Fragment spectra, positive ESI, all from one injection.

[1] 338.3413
95.0867 / 2, 97.0656 / 1 C6H9O+, 97.1010 / 6 C7H13+, 107.0858 / 1 C8H11+, 111.0810 / 1 C7H11O+, 111.1154 / 2, 114.0952 / 2, 121.1007 / 4 C9H13+
123.1155 / 1 C9H15+, 142.1236 / 2 C8H16NO+, 149.1318 / 1 C11H17+, 150.1367 / 1, 156.1409 / 2, 170.1560 / 1, 177.1622 / 1, 184.1670 / 1
226.2162 / 1 C14H28NO+, 254.2442 / 2, 303.3010 / 3, 321.3131 / 17 C22H41O+ (NH3 lost), 322.3206 / 4, 338.3405 / 100 C22H44NO+ precursor
-> Likely formula C22H43NO ([M+H]+, ion C22H44NO+). Confidence 0.91. RT = 8.3 min

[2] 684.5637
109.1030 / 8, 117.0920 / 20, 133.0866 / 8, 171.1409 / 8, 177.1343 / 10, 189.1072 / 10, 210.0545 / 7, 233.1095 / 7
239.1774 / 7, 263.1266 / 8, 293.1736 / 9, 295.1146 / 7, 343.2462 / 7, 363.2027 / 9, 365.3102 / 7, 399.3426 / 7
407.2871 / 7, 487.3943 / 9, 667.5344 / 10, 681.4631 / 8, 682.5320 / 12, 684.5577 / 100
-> Best ion formula, uncertain: C36H78NO10+. A better scan would help confirm this. RT = 8.3 min

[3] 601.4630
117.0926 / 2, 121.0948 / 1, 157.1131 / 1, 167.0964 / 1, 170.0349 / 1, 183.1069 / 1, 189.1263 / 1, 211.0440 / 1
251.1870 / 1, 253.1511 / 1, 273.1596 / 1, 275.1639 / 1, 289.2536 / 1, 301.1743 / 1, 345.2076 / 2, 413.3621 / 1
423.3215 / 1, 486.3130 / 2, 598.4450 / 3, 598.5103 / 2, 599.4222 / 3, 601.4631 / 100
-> Best ion formula, uncertain: C32H66NaO8+. Another ion of the same compound would help confirm this. RT = 8.3 min

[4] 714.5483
81.0349 / 4, 173.0963 / 4, 227.1469 / 4, 233.1732 / 4 C12H25O4+, 245.2231 / 4, 250.2542 / 14 C17H32N+, 251.2574 / 4, 262.2534 / 100 C18H32N+
263.2529 / 23, 272.2592 / 8 C16H34NO2+, 280.2627 / 17 C18H34NO+, 516.4809 / 24 C34H62NO2+, 534.4918 / 38 C34H64NO3+, 535.4913 / 11, 536.5028 / 6 C34H66NO3+, 552.4852 / 9
696.5390 / 64 C40H74NO8+ (H2O lost), 697.5460 / 29 C40H75NO8+•, 698.5476 / 9, 699.5700 / 4, 712.4724 / 5, 714.5543 / 4 C40H76NO9+ precursor
-> A weak lead: HexCer 34:2;O3, C40H75NO9, [M+H]+. Confidence 0.58. RT = 8.3 min

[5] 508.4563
89.0620 / 12, 133.0847 / 25, 183.1072 / 10, 209.1168 / 17, 217.1521 / 7, 239.1498 / 37 C10H23O6+, 243.2516 / 7, 283.2628 / 6
310.1305 / 8, 321.2324 / 6, 341.3539 / 8, 387.2030 / 7, 391.3175 / 9, 447.4008 / 9 C26H55O5+ (C2H7NO lost), 491.4319 / 100 C28H59O6+ (NH3 lost), 492.4294 / 33
493.3996 / 5, 493.4466 / 6, 506.3043 / 12, 506.3546 / 5, 506.3782 / 8, 508.4498 / 15
-> Best ion formula, uncertain: C28H62NO6+. Confidence 0.58. RT = 8.4 min.
Possible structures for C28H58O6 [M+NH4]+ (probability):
2-[2-[2-[2-(2-octadecoxyethoxy)ethoxy]ethoxy]ethoxy]ethanol, CCCCCCCCCCCCCCCCCCOCCOCCOCCOCCOCCO 0.20
something else 0.80

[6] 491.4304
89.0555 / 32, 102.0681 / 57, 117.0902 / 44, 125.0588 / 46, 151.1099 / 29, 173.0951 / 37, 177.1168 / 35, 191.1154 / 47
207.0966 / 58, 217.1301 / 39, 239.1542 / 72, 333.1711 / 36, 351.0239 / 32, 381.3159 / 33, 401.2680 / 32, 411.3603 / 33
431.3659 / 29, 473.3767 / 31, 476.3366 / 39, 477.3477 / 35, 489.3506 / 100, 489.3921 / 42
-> Ion formula C28H59O6+; adduct and structure open. A better scan would help confirm this. Some main peaks are unassigned, so the spectrum may be mixed. RT = 8.4 min

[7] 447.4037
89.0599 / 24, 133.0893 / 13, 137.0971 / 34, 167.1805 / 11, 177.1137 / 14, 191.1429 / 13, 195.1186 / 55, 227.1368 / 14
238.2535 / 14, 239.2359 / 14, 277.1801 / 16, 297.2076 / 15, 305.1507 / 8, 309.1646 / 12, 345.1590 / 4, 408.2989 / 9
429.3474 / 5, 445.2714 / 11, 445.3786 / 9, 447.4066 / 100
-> Best ion formula, uncertain: C26H55O5+. RT = 8.4 min

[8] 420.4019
86.1013 / 6, 89.0581 / 5, 123.0410 / 7, 133.0887 / 15, 151.0944 / 52, 152.0976 / 6, 153.1587 / 4, 159.1161 / 7
168.0328 / 5, 179.1443 / 7, 187.1420 / 7, 189.1687 / 4, 197.0783 / 5, 207.1739 / 4 C14H23O+, 293.1710 / 4, 400.3754 / 5
402.3690 / 5, 403.2701 / 6, 403.3761 / 100 C24H51O4+ (NH3 lost), 404.3839 / 30, 405.3861 / 9, 406.3892 / 4
-> Best ion formula, uncertain: C24H54NO4+. A better scan would help confirm this. Confidence 0.80. RT = 8.4 min.
Possible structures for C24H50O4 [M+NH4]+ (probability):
2-[2-(2-octadecoxyethoxy)ethoxy]ethanol, CCCCCCCCCCCCCCCCCCOCCOCCOCCO 0.27
something else 0.73

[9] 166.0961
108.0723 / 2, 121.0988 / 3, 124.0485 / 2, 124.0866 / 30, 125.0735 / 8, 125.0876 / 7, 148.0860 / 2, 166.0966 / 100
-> Mass differences fit C2H2O to 124.0866. Ranked ion formulas (unconfirmed): C8H12N3O+ (41% of fragment height). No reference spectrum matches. RT = 8.5 min

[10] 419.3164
85.1026 / 32, 119.0825 / 3, 122.0292 / 3, 123.0779 / 3, 127.1476 / 100 C9H19+, 128.1526 / 5, 149.0234 / 74 C8H5O3+, 150.0290 / 11
153.0888 / 3, 159.1180 / 2, 167.0344 / 15 C8H7O4+, 168.0320 / 4, 169.0853 / 3, 177.1644 / 2, 229.1494 / 2, 275.1660 / 18 C17H23O3+
276.1606 / 4, 293.1743 / 27 C17H25O4+, 294.1789 / 5, 377.2214 / 3, 417.2292 / 3, 419.3184 / 15 C26H43O4+ precursor
-> [M+H]+ of C26H42O4; a weak lead is Diisononyl phthalate, CC(C)CCCCCCOC(=O)c1ccccc1C(=O)OCCCCCCC(C)C or something close to it. Confidence 0.63. RT = 8.5 min.
Possible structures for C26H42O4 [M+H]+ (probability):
Diisononyl phthalate, CC(C)CCCCCCOC(=O)c1ccccc1C(=O)OCCCCCCC(C)C 0.43
Bis(3,5,5-trimethylhexyl) phthalate, CC(CCOC(=O)c1ccccc1C(=O)OCCC(C)CC(C)(C)C)CC(C)(C)C 0.06
Di(2,6-dimethyl-4-heptyl) phthalate, CC(C)CC(CC(C)C)OC(=O)c1ccccc1C(=O)OC(CC(C)C)CC(C)C 0.03
bis(4,6-dimethylheptyl) benzene-1,2-dicarboxylate, CC(C)CC(C)CCCOC(=O)c1ccccc1C(=O)OCCCC(C)CC(C)C 0.03
something else 0.45

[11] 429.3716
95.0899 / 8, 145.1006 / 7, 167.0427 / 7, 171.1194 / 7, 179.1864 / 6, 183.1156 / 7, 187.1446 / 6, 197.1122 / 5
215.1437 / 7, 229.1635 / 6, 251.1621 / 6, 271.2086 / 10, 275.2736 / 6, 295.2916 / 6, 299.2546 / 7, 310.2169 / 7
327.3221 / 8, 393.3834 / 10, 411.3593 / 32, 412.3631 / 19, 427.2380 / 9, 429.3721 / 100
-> Ion formula C29H49O2+; adduct and structure open. RT = 8.7 min

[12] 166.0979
124.0866 / 19 C6H10N3+ (C2H2O lost), 125.0090 / 2, 125.0811 / 5, 126.0678 / 4, 149.0843 / 1, 151.0102 / 2, 166.0975 / 100 C8H12N3O+ precursor
-> Best ion formula, uncertain: C8H12N3O+. A better scan would help confirm this. Confidence 0.67. RT = 8.7 min.
Possible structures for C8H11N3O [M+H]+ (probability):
N-(2,5-dimethylpyrimidin-4-yl)acetamide, CC(=O)Nc1nc(C)ncc1C (in silico) 0.05
N-(2,6-dimethylpyrimidin-4-yl)acetamide, CC(=O)Nc1cc(C)nc(C)n1 (in silico) 0.04
N-(4,6-dimethylpyrimidin-2-yl)acetamide, CC(=O)Nc1nc(C)cc(C)n1 0.04
something else 0.87

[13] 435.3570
98.9838 / 100 H4O4P+, 111.1128 / 6, 113.1281 / 8, 126.0665 / 9, 127.0739 / 7, 127.1522 / 11, 129.0562 / 6, 139.0791 / 6
150.0176 / 5, 167.0270 / 5, 181.1201 / 6, 196.0636 / 7, 211.1165 / 7, 291.2352 / 7, 306.1497 / 5, 321.1341 / 4
378.3307 / 10, 419.1656 / 7, 419.3608 / 6, 433.2687 / 5, 435.3507 / 6
-> [M+H]+ of C24H51O4P; best candidate, uncertain: Tris(2-ethylhexyl)phosphate, CCCCC(CC)COP(=O)(OCC(CC)CCCC)OCC(CC)CCCC. A better scan would help confirm this. Confidence 0.57. RT = 8.7 min.
Possible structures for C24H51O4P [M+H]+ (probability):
Tris(2-ethylhexyl)phosphate, CCCCC(CC)COP(=O)(OCC(CC)CCCC)OCC(CC)CCCC 0.57
trioctyl phosphate, CCCCCCCCOP(=O)(OCCCCCCCC)OCCCCCCCC 0.04
something else 0.39

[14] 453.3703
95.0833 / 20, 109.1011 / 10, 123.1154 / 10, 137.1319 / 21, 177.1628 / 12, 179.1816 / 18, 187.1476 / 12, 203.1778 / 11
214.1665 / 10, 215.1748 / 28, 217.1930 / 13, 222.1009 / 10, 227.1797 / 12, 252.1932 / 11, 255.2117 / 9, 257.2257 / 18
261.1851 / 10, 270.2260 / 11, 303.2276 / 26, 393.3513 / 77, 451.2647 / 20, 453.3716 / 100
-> Best ion formula, uncertain: C31H49O2+. RT = 8.8 min

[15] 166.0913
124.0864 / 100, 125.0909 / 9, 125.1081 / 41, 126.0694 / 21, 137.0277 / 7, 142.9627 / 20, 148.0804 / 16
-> Mass differences fit H2O to 148.0804. Formula: undetermined. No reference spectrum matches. RT = 8.9 min

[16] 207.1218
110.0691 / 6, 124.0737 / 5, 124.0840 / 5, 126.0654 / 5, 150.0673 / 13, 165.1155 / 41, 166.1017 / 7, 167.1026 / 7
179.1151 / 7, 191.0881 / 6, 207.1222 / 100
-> Best ion formula, uncertain: C8H16N4NaO+. Another ion of the same compound would help confirm this. RT = 8.9 min

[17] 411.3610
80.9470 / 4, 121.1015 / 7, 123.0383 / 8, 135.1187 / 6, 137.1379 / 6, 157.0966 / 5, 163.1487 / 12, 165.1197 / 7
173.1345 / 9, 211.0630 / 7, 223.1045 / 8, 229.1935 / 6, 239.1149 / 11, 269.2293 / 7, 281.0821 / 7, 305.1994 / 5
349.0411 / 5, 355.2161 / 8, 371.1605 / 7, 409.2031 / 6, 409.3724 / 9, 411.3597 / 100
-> Best ion formula, uncertain: C29H47O+. RT = 9.0 min

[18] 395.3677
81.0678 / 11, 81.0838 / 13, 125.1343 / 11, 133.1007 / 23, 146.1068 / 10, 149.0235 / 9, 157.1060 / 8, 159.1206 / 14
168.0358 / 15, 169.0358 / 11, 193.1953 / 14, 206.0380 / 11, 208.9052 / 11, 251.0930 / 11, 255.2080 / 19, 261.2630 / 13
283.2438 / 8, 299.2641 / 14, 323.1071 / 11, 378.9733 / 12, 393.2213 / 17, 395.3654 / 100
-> Best ion formula, uncertain: C29H47+. Some main peaks are unassigned, so the spectrum may be mixed. RT = 9.0 min

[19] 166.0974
83.0590 / 1 C4H7N2+ (C4H5NO lost), 96.0795 / 2 C6H10N+ (C2H2N2O lost), 109.0617 / 1, 120.0830 / 2, 124.0632 / 2, 124.0863 / 21 C6H10N3+ (C2H2O lost), 124.1431 / 1, 125.0743 / 4
148.0748 / 2, 150.0654 / 2 C7H8N3O+ (CH4 lost), 151.0075 / 2, 166.0980 / 100 C8H12N3O+ precursor
-> Likely formula C8H11N3O ([M+H]+, ion C8H12N3O+). Confidence 0.83. RT = 9.2 min

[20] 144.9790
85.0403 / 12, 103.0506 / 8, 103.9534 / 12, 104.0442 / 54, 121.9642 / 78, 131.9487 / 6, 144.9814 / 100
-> Reads as inorganic or metal-containing ion. Confidence 0.80. RT = 9.2 min

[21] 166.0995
84.0460 / 2, 124.0857 / 21 C6H10N3+ (C2H2O lost), 125.0827 / 2, 149.0905 / 3, 166.0976 / 100 C8H12N3O+ precursor
-> Likely formula C8H11N3O ([M+H]+, ion C8H12N3O+). Confidence 0.82. RT = 9.6 min.
Possible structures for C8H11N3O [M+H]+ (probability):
N-(2,4-diaminophenyl)acetamide, CC(=O)Nc1ccc(N)cc1N 0.06
CC(=O)Nc1ccc(C)c(N)n1 (in silico) 0.05
CC(=O)Nc1nc(N)ccc1C (in silico) 0.04
CC(=O)Nc1cc(C)cc(N)n1 (in silico) 0.04
something else 0.81

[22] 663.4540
169.0430 / 4, 251.0501 / 13, 254.0520 / 3, 308.1033 / 3, 327.0838 / 15, 328.0822 / 10, 329.0882 / 3, 329.1614 / 3
383.1355 / 22, 384.1459 / 3, 427.7586 / 4, 439.2007 / 27 C26H32O4P+, 440.2015 / 7, 495.2635 / 46 C30H40O4P+, 496.2700 / 8 C30H41O4P+•, 551.3278 / 23 C34H48O4P+
552.3345 / 11 C34H49O4P+•, 587.4213 / 3 C36H60O4P+ (C6H4 lost), 607.4056 / 15, 608.3967 / 10 C38H57O4P+•, 660.3060 / 3, 663.4528 / 100 C42H64O4P+ precursor
-> [M+H]+ of C42H63O4P; a weak lead is Tris(2,4-di-tert-butylphenyl)phosphate, CC(C)(C)c1ccc(OP(=O)(Oc2ccc(C(C)(C)C)cc2C(C)(C)C)Oc2ccc(C(C)(C)C)cc2C(C)(C)C)c(C(C)(C)C)c1 or something close to it. Confidence 0.70. RT = 9.8 min.
Possible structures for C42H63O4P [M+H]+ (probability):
Tris(2,4-di-tert-butylphenyl)phosphate, CC(C)(C)c1ccc(OP(=O)(Oc2ccc(C(C)(C)C)cc2C(C)(C)C)Oc2ccc(C(C)(C)C)cc2C(C)(C)C)c(C(C)(C)C)c1 0.45
tris[2-(2,4,4-trimethylpentan-2-yl)phenyl] phosphate, CC(C)(C)CC(C)(C)c1ccccc1OP(=O)(Oc1ccccc1C(C)(C)CC(C)(C)C)Oc1ccccc1C(C)(C)CC(C)(C)C 0.06
tris(2,3-ditert-butylphenyl) phosphate, CC(C)(C)c1cccc(OP(=O)(Oc2cccc(C(C)(C)C)c2C(C)(C)C)Oc2cccc(C(C)(C)C)c2C(C)(C)C)c1C(C)(C)C 0.04
tris(3,4-ditert-butylphenyl) phosphate, CC(C)(C)c1ccc(OP(=O)(Oc2ccc(C(C)(C)C)c(C(C)(C)C)c2)Oc2ccc(C(C)(C)C)c(C(C)(C)C)c2)cc1C(C)(C)C 0.04
something else 0.41

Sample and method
Sample origin: Homo sapiens
Acquired on: maXis
Preparation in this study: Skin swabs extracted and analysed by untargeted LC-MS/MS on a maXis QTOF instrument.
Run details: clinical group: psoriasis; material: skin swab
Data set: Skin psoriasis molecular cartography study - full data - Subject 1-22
